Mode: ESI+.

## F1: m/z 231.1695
69.0704=7 "C5H9+ loss of C6H14N2O3"
72.0811=10 "C4H10N+ loss of C7H13NO3"
86.0968=100 "C5H12N+ loss of C6H11NO3"
151.0945=5
Annotation: Tentatively H-Ile-Val-OH, CCC(C)C(N)C(=O)NC(C(=O)O)C(C)C or a related isomer (C11H22N2O3, [M+H]+). Class: Carboxylic acids and derivatives. Estimated probability 0.52. Eluted at 3.5 min.
Structure candidates for C11H22N2O3 [M+H]+, most likely first: H-Ile-Val-OH, CCC(C)C(N)C(=O)NC(C(=O)O)C(C)C, p=0.52; Leucylvaline, CC(C)CC(N)C(=O)NC(C(=O)O)C(C)C, p=0.06; not listed, p=0.42

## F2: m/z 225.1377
132.0806=5 "C9H10N+ loss of C6H7N"
166.0648=10 "C12H8N+ loss of C3H9N"
169.0875=11
182.0836=2 "C12H10N2+•"
183.0913=18 "C12H11N2+ loss of C3H6"
184.1113=2 "C13H14N+ loss of C2H3N"
193.0893=2
207.2117=5
208.1118=3 "C15H14N+ loss of NH3"
225.1381=100 "C15H17N2+ precursor"
Annotation: C15H17N2+; most likely C15H16N2 as [M+H]+. No structure assigned. Estimated probability 0.87. Eluted at 3.5 min.

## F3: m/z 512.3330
60.0815=11 "C3H10N+"
86.0968=33 "C5H12N+"
104.1071=96 "C5H14NO+"
124.9997=14 "C2H6O4P+"
184.0729=100 "C5H15NO4P+"
494.3204=6
512.3342=62 "C24H51NO8P+ precursor"
Annotation: Tentatively the lipid LPC 16:0;O (C24H50NO8P, [M+H]+). Estimated probability 0.99. Eluted at 3.5 min.

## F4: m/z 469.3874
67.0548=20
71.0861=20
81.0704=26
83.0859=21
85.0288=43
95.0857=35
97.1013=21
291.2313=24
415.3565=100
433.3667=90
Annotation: Precursor loses 2 H2O to 433.3667, 3 H2O to 415.3565. Candidate ion formulas, none certain: C28H53O5+, score 0.85. Top candidate: [M+H]+ of C28H52O5. Assuming C28H53O5+: fragment formulas: 433.3667 C28H49O3+, 415.3565 C28H47O2+, 97.1013 C7H13+, 95.0857 C7H11+, 85.0288 C4H5O2+, 83.0859 C6H11+, 81.0704 C6H9+, 71.0861 C5H11+, 67.0548 C5H7+. Eluted at 3.6 min.

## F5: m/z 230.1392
57.0705=1 "C4H9+ loss of C8H7N5"
82.0651=2 "C5H8N+ loss of C7H8N4"
107.0604=2 "C6H7N2+ loss of C6H9N3"
124.0869=16 "C6H10N3+ loss of C6H6N2"
148.0864=2 "C8H10N3+ loss of C4H6N2"
149.0811=2 "C7H9N4+ loss of C5H7N"
150.0910=19
189.1139=4 "C10H13N4+ loss of C2H3N"
208.9744=4
230.1396=100 "C12H16N5+ precursor"
Annotation: Tentative composition C12H16N5+. Estimated probability 0.66. Eluted at 3.6 min.

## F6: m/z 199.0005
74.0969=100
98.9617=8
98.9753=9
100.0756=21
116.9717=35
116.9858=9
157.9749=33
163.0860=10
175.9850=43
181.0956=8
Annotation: Likely inorganic or metal-containing ion. Estimated probability 0.80. Eluted at 3.6 min.

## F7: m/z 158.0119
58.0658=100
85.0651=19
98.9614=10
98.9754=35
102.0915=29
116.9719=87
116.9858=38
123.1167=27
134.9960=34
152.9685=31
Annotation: Likely inorganic or metal-containing ion. Estimated probability 0.80. Eluted at 3.6 min.

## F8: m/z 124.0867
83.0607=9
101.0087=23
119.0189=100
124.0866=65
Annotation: Tentative composition C6H10N3+. May be an in-source fragment. Some main peaks are unassigned, so the spectrum may be mixed. Eluted at 3.7 min.

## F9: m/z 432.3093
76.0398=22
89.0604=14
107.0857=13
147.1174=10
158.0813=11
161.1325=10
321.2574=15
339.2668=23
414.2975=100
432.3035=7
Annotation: The ion is C26H42NO4+. Eluted at 3.7 min.

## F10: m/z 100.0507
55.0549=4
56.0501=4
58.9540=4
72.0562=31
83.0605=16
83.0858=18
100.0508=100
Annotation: Precursor loses CO to 72.0562. Eluted at 3.8 min.

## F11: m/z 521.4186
67.0547=18 "C5H7+"
69.0704=24 "C5H9+"
81.0702=24 "C6H9+"
83.0860=16 "C6H11+"
95.0857=27 "C7H11+"
97.1016=18 "C7H13+"
101.0597=24 "C5H9O2+"
111.0438=21 "C6H7O2+"
503.4099=23 "C32H55O4+ loss of H2O"
521.4190=100 "C32H57O5+ precursor"
Annotation: Tentative composition C32H57O5+. A better scan would help confirm this. Estimated probability 0.67. Eluted at 3.9 min.

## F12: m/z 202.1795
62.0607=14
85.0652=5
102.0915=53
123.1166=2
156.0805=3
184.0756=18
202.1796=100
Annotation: Small ions: 102.0915 C5H12NO+, 85.0652 C5H9O+. Eluted at 3.9 min.

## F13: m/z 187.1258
83.0613=7 "C4H7N2+ loss of C5H12S"
83.0861=20 "C6H11+ loss of C3H8N2S"
87.0958=5
88.0219=100 "C3H6NS+ loss of C6H13N"
131.0854=9
145.1001=7
187.1262=38 "C9H19N2S+ precursor"
Annotation: Tentatively 3-cyclohexyl-1,1-dimethylthiourea, CN(C)C(=S)NC1CCCCC1 or a related isomer (C9H18N2S, [M+H]+). Estimated probability 0.52. Eluted at 3.9 min.
Structure candidates for C9H18N2S [M+H]+, most likely first: 3-cyclohexyl-1,1-dimethylthiourea, CN(C)C(=S)NC1CCCCC1, p=0.45; not listed, p=0.55

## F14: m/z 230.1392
81.0247=2
107.0608=3 "C6H7N2+ loss of C6H9N3"
118.9803=2
124.0865=14 "C6H10N3+ loss of C6H6N2"
136.9654=2
149.0828=2 "C7H9N4+ loss of C5H7N"
189.1136=3 "C10H13N4+ loss of C2H3N"
209.8762=3
212.2365=2
230.1396=100 "C12H16N5+ precursor"
Annotation: Tentative composition C12H16N5+. Estimated probability 0.90. Eluted at 4.0 min.

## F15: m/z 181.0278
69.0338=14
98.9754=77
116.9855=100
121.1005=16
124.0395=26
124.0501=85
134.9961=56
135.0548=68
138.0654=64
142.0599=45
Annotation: Likely inorganic or metal-containing ion. A better scan would help confirm this. Estimated probability 0.78. Eluted at 4.0 min.

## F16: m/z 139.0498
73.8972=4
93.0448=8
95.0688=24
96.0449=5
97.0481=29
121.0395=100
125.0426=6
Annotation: Precursor loses H2O to 121.0395. Candidate ion formulas, none certain: C6H7N2O2+, score 0.94. Top candidate: [M+H]+ of C6H6N2O2. Assuming C6H7N2O2+: peaks explained: 121.0395 C6H5N2O+, 96.0449 C5H6NO+, 93.0448 C5H5N2+. Eluted at 4.1 min.

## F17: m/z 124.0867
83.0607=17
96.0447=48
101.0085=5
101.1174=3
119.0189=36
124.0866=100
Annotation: Tentative composition C6H10N3+. Eluted at 4.1 min.

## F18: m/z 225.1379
93.0264=2
100.1119=2
132.0804=2 "C9H10N+ loss of C6H7N"
166.0642=14 "C12H8N+ loss of C3H9N"
169.0877=12 "C12H11N+•"
183.0914=19 "C12H11N2+ loss of C3H6"
184.1112=2 "C13H14N+ loss of C2H3N"
208.1113=2 "C15H14N+ loss of NH3"
210.1137=2
225.1382=100 "C15H17N2+ precursor"
Annotation: C15H17N2+; most likely C15H16N2 as [M+H]+. No structure assigned. Estimated probability 0.88. Eluted at 4.1 min.

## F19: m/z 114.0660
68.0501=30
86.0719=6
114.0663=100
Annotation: The ion is C4H8N3O+. A better scan would help confirm this. Eluted at 4.2 min.

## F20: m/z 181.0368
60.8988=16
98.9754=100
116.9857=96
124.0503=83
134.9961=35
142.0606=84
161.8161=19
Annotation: Precursor loses C2H6O to 134.9961. Eluted at 4.2 min.

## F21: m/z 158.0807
58.0658=26 "C3H8N+ loss of C4H4O3"
69.0702=6 "C5H9+ loss of C2H3NO3"
70.0656=96 "C4H8N+ loss of C3H4O3"
84.0810=7 "C5H10N+ loss of C2H2O3"
95.0853=18
112.0757=78 "C6H10NO+ loss of CH2O2"
112.1123=100
116.0706=29 "C5H10NO2+ loss of C2H2O"
140.0703=10 "C7H10NO2+ loss of H2O"
158.0823=11 "C7H12NO3+ precursor"
Annotation: Tentative composition C7H12NO3+. The call may need more than this one scan. Estimated probability 0.84. Eluted at 4.4 min.

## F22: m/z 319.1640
60.0813=6 "C3H10N+ protonated trimethylamine"
85.0288=88 "C4H5O2+ acylcarnitine marker"
130.0648=87 "C9H8N+ indolylmethyl (quinolinium)"
145.0641=6 "C10H9O+ loss of C7H14N2O3"
176.0698=26 "C10H10NO2+ loss of C7H13NO2"
208.2183=20
260.0905=9
319.1641=100 "C17H23N2O4+ precursor"
Annotation: [M+H]+ of C17H22N2O4, probably C[N+](C)(C)CC(CC(=O)[O-])OC(=O)Cc1c[nH]c2ccccc12. Estimated probability 0.71. Eluted at 4.4 min.
Structure candidates for C17H22N2O4 [M+H]+, most likely first: C[N+](C)(C)CC(CC(=O)[O-])OC(=O)Cc1c[nH]c2ccccc12, p=0.71; not listed, p=0.29

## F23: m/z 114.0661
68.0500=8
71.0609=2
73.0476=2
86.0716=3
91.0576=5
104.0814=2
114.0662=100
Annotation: The ion is C4H8N3O+. A better scan would help confirm this. Eluted at 4.6 min.

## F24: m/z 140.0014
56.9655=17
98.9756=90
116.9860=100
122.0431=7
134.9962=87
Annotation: Likely inorganic or metal-containing ion. Estimated probability 0.80. Eluted at 4.7 min.

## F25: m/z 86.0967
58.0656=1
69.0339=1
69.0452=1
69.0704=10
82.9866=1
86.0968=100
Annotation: Precursor loses NH3 to 69.0704, C2H4 to 58.0656. Small ions: 69.0704 C5H9+, 58.0656 C3H8N+. Eluted at 4.7 min.

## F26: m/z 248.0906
84.0448=50 "C4H6NO+ loss of C9H8O3"
91.0545=23 "C7H7+ loss of C6H7NO4"
102.0551=18 "C4H8NO2+ loss of C9H6O2"
130.0496=100 "C5H8NO3+ loss of C8H6O"
137.0789=5
Annotation: Tentatively N-Phenylacetylglutamic acid, O=C(O)CCC(NC(=O)Cc1ccccc1)C(=O)O or a related isomer (C13H15NO5, [M+H-H2O]+). Estimated probability 0.62. Eluted at 4.7 min.
Structure candidates for C13H15NO5 [M+H-H2O]+, most likely first: N-Phenylacetylglutamic acid, O=C(O)CCC(NC(=O)Cc1ccccc1)C(=O)O, p=0.44; not listed, p=0.56

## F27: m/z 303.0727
70.0655=10 "C4H8N+"
80.9485=7
81.0702=9 "C6H9+"
82.0732=5
85.0288=9 "C4H5O2+"
102.0917=34 "C5H12NO+"
103.0949=15
105.0701=5 "C8H9+ loss of C5H7KN2O4"
124.1201=5
303.0742=100 "C13H16KN2O4+ precursor"
Annotation: [M+K]+ of C13H16N2O4, probably Phenylacetylglutamine, NC(=O)CCC(NC(=O)Cc1ccccc1)C(=O)O. Class: Carboxylic acids and derivatives. Another ion of the same compound would help confirm this. Estimated probability 0.81. Eluted at 4.7 min.

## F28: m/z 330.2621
81.0701=9 "C6H9+"
85.0287=100 "C4H5O2+"
109.1011=10 "C8H13+"
110.9348=7
133.1006=8 "C10H13+ loss of C8H23NO4"
141.1176=7
209.9601=8
212.0015=7
277.2167=12 "C18H29O2+ loss of 2 H2O + NH3"
Annotation: Tentative composition C18H36NO4+. Estimated probability 0.90. Eluted at 4.7 min.

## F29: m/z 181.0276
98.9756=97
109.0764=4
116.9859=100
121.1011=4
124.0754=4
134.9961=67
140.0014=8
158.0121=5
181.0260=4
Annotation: Likely calcium adduct ion: CaC6H9N2O2+. Estimated probability 0.89. Eluted at 4.8 min.

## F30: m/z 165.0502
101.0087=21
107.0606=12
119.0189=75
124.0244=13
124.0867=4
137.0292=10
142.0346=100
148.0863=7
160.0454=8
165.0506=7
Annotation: Likely magnesium adduct ion: MgC6H9N2O2+. Estimated probability 0.94. Eluted at 4.8 min.

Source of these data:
Organism: Homo sapiens
Mass spectrometer: Q-Exactive HF
Treatment: before mindfulness training (control)
Time: before training
Data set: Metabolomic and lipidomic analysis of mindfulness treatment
